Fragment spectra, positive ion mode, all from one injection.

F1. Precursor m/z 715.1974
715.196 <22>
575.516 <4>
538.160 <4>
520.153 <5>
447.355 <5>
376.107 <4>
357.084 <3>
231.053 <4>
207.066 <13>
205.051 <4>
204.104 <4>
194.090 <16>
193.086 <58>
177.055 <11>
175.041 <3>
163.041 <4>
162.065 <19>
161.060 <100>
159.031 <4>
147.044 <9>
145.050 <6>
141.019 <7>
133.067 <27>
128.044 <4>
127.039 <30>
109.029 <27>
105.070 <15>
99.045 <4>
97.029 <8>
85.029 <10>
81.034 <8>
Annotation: Small ions: 105.070 C8H9+, 85.029 C4H5O2+. RT = 166 s

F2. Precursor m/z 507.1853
507.183 <100> C23H32NaO11+ precursor
447.355 <6>
403.089 <7>
348.105 <13>
347.096 <72>
329.090 <5>
287.078 <5> C12H15O8+
286.099 <4>
285.098 <18> C13H17O7+
281.105 <7>
249.079 <5>
221.083 <5>
207.067 <5>
204.104 <6>
193.088 <6>
192.081 <5>
191.072 <5>
181.051 <5>
178.060 <5>
177.055 <51> C10H9O3+
175.040 <6>
167.072 <7>
162.057 <5>
151.040 <4> C8H7O3+
147.044 <38> C9H7O2+
145.030 <18>
137.061 <6> C8H9O2+
131.050 <11> C9H7O+
127.040 <7> C6H7O3+
109.029 <6> C6H5O2+
93.070 <4> C7H9+
91.055 <6> C7H7+
86.097 <6>
85.029 <5> C4H5O2+
81.071 <4> C6H9+
81.034 <5> C5H5O+
Annotation: Ion C23H32NaO11+, likely [M+Na]+ of C23H32O11; structure open. This ion alone may not settle the call. Estimated probability 0.88. RT = 166 s

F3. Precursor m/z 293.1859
293.185 <6> C16H25N2O3+ precursor
233.165 <3>
181.105 <13>
180.102 <100> C10H14NO2+
163.076 <5> C10H11O2+
146.118 <7> C7H16NO2+
123.117 <3>
121.084 <8>
120.081 <94> C8H10N+
87.100 <6>
86.097 <97> C5H12N+
Annotation: Tentatively COC(=O)C(Cc1ccccc1)NC(=O)C(N)CC(C)C or a related isomer (C16H24N2O3, [M+H]+). Estimated probability 0.70. RT = 168 s.
Chance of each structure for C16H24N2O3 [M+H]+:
- COC(=O)C(Cc1ccccc1)NC(=O)C(N)CC(C)C: 0.70
- other: 0.30

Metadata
Organism: Zea mays
Instrument: Q-Exactive
Preparation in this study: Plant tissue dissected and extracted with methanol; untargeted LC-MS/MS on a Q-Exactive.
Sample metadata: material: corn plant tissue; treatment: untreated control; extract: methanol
Title: Corn-Bacillus Interaction V
MassIVE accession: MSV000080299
